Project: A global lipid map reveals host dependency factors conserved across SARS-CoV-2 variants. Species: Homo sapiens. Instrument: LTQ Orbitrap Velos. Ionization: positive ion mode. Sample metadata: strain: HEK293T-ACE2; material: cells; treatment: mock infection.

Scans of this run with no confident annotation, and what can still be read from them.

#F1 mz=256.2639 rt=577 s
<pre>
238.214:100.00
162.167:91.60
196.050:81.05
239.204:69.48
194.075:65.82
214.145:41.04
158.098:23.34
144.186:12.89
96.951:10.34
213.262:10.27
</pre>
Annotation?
Composition C16H34NO+; not identified further. A better scan would help confirm this. Some main peaks are unassigned, so the spectrum may be mixed.

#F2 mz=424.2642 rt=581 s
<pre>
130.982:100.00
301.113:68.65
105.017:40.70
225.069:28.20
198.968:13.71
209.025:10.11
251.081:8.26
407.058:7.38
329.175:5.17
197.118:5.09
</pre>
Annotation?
Composition C30H34NO+; not identified further. A better scan would help confirm this. Some main peaks are unassigned, so the spectrum may be mixed.

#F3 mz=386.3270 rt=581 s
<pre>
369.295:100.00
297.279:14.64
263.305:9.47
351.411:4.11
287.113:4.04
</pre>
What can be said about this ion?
Composition C22H44NO4+; not identified further.

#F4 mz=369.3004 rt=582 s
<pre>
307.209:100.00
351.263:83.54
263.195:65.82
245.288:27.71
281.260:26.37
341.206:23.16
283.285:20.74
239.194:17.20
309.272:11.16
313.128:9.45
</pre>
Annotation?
Ion formula probably C22H41O4+. Some main peaks are unassigned, so the spectrum may be mixed.

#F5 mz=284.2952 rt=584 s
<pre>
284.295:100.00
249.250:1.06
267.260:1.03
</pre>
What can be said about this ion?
Composition C18H38NO+; not identified further. A better scan would help confirm this.

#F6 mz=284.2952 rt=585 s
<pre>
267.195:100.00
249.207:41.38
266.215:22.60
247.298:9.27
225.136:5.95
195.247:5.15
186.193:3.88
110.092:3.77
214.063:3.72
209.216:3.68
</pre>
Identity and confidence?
Ion formula probably C18H38NO+. Some main peaks are unassigned, so the spectrum may be mixed.

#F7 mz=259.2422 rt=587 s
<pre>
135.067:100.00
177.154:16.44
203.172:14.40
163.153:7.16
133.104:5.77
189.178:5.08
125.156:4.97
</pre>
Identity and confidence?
Composition C19H31+; not identified further. A better scan would help confirm this. Some main peaks are unassigned, so the spectrum may be mixed.

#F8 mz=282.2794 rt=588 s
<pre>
282.280:100.00 <precursor>
247.243:26.29 <C18H31+ (loss of H2O + NH3)>
265.253:25.10 <C18H33O+ (loss of NH3)>
97.101:10.68 <C7H13+>
111.117:8.15 <C8H15+>
114.092:8.01 <C6H12NO+>
128.107:7.59 <C7H14NO+>
135.117:7.25 <C10H15+>
149.133:6.89 <C11H17+>
109.101:5.89 <C8H13+>
</pre>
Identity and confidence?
Tentatively the lipid FA 18:1 amide (C18H35NO, [M+H]+).

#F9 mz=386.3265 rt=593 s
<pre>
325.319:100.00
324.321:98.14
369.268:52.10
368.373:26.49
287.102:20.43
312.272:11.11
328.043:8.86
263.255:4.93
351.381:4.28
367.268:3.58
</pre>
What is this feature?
Ion formula probably C22H44NO4+.

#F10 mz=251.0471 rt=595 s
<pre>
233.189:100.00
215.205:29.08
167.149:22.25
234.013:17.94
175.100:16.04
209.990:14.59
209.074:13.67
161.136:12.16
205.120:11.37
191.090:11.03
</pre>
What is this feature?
Ion formula probably C12H12O4P+. A better scan would help confirm this. Some main peaks are unassigned, so the spectrum may be mixed.

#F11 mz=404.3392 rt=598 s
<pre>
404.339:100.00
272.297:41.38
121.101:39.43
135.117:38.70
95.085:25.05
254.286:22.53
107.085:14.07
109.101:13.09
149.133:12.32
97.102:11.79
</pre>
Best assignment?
Neutral losses: C5H8O4 to 272.297. Low-mass fragments fit 149.133 C11H17+, 135.117 C10H15+, 121.101 C9H13+, 109.101 C8H13+, 107.085 C8H11+, 95.085 C7H11+.

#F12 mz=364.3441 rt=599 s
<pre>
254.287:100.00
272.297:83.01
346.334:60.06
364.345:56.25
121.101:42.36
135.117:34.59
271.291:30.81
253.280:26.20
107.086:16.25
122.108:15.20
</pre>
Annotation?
Neutral losses: H2O to 346.334. Low-mass fragments fit 135.117 C10H15+, 121.101 C9H13+, 107.086 C8H11+.

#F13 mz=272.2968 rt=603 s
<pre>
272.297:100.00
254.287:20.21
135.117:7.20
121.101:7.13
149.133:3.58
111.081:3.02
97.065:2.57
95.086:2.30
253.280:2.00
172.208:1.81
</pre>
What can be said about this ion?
Neutral losses: H2O to 254.287.

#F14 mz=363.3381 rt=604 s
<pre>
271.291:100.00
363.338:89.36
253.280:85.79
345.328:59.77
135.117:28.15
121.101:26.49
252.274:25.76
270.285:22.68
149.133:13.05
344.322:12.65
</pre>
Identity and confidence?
Neutral losses: H2O to 345.328. Low-mass fragments fit 149.133 C11H17+, 135.117 C10H15+, 121.101 C9H13+.

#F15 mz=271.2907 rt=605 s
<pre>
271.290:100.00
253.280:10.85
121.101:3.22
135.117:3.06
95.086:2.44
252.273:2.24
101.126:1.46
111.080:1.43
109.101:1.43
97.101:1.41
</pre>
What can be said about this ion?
Neutral losses: H2O to 253.280.

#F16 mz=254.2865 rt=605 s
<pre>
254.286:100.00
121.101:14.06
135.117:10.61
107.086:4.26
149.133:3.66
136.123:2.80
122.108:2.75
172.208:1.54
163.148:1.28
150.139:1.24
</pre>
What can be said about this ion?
No confident match or formula.

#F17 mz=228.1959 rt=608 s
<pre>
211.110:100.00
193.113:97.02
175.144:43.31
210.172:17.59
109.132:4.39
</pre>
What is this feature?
Composition C13H26NO2+; not identified further. A better scan would help confirm this. Some main peaks are unassigned, so the spectrum may be mixed.

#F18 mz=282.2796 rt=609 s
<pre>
282.280:100.00 <precursor>
247.243:23.88 <C18H31+ (loss of H2O + NH3)>
265.253:23.02 <C18H33O+ (loss of NH3)>
97.101:10.39 <C7H13+>
111.117:7.77 <C8H15+>
114.091:7.66 <C6H12NO+>
128.107:7.04 <C7H14NO+>
135.117:6.58 <C10H15+>
149.133:6.38 <C11H17+>
95.086:5.56 <C7H11+>
</pre>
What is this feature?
Tentatively the lipid FA 18:1 amide (C18H35NO, [M+H]+).

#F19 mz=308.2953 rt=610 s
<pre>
308.295:100.00 <precursor>
291.269:10.30 <C20H35O+ (loss of NH3)>
273.258:6.57 <C20H33+ (loss of H2O + NH3)>
129.073:3.38
142.123:2.47 <C8H16NO+>
95.086:2.45 <C7H11+>
170.154:2.42 <C10H20NO+>
128.107:2.21 <C7H14NO+>
171.121:2.18
156.139:2.14 <C9H18NO+>
</pre>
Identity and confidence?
Tentatively the lipid FA 20:2 amide (C20H37NO, [M+H]+).

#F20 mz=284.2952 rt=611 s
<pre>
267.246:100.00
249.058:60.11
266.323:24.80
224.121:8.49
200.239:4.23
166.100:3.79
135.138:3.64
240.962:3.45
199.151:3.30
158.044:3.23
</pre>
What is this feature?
Ion formula probably C18H38NO+. Some main peaks are unassigned, so the spectrum may be mixed.

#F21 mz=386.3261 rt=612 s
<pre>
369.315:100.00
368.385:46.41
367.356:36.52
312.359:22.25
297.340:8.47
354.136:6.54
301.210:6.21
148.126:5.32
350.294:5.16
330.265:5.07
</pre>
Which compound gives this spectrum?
Ion formula probably C22H44NO4+. A better scan would help confirm this. Some main peaks are unassigned, so the spectrum may be mixed.

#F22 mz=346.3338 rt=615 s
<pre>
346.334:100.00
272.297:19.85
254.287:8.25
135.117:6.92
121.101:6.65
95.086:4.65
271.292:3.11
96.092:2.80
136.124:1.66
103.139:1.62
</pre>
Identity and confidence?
Low-mass fragments fit 135.117 C10H15+, 121.101 C9H13+, 95.086 C7H11+.

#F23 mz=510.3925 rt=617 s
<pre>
104.107:100.00 <C5H14NO+>
510.393:58.84 <precursor>
184.074:16.82 <C5H15NO4P+>
125.000:3.28
</pre>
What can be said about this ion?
Likely the lipid LPC O-18:0 (C26H56NO6P, [M+H]+).

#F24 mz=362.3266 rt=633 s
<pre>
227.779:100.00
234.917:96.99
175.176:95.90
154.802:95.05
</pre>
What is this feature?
Ion formula probably C20H44NO4+. A better scan would help confirm this.

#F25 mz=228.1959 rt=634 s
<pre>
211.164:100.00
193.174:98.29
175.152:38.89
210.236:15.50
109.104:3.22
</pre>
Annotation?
Ion formula probably C13H26NO2+. Some main peaks are unassigned, so the spectrum may be mixed.

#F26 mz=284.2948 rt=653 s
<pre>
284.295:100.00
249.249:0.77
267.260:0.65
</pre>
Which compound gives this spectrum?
Composition C18H38NO+; not identified further. A better scan would help confirm this.

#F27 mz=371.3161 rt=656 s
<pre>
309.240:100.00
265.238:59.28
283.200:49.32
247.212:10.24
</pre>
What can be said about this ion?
Ion formula probably C22H43O4+. A better scan would help confirm this.

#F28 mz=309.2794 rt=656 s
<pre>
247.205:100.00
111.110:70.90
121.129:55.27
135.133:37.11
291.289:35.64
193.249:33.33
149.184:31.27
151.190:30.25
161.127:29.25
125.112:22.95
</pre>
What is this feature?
Ion formula probably C20H37O2+. A better scan would help confirm this. Some main peaks are unassigned, so the spectrum may be mixed.

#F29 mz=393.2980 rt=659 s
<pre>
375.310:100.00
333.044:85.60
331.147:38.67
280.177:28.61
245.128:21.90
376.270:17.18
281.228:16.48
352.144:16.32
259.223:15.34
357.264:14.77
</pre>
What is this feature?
Ion formula probably C22H42NaO4+. Another ion of the same compound would help confirm this. Some main peaks are unassigned, so the spectrum may be mixed.

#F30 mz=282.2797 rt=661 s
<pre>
282.280:100.00 <precursor>
247.243:23.46 <C18H31+ (loss of H2O + NH3)>
265.253:23.06 <C18H33O+ (loss of NH3)>
97.101:8.67 <C7H13+>
114.091:7.69 <C6H12NO+>
111.117:6.90 <C8H15+>
135.117:6.60 <C10H15+>
128.107:5.83 <C7H14NO+>
149.133:5.68 <C11H17+>
95.086:5.47 <C7H11+>
</pre>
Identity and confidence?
Tentatively the lipid FA 18:1 amide (C18H35NO, [M+H]+).

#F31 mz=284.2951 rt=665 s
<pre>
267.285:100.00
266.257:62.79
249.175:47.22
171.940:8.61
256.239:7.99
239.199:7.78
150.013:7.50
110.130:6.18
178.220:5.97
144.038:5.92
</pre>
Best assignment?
Ion formula probably C18H38NO+. Some main peaks are unassigned, so the spectrum may be mixed.

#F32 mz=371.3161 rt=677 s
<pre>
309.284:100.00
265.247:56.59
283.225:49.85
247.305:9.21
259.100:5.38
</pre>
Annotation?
Composition C22H43O4+; not identified further. A better scan would help confirm this. Some main peaks are unassigned, so the spectrum may be mixed.

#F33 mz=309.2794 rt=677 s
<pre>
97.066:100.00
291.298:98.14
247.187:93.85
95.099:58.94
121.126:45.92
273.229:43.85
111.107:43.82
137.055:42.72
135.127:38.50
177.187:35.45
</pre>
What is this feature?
Composition C20H37O2+; not identified further. A better scan would help confirm this. Some main peaks are unassigned, so the spectrum may be mixed.

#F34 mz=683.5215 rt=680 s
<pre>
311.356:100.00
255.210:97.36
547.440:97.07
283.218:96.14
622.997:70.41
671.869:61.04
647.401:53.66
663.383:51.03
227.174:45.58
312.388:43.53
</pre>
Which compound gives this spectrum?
Composition C38H71N2O8+; not identified further. Another ion of the same compound would help confirm this.
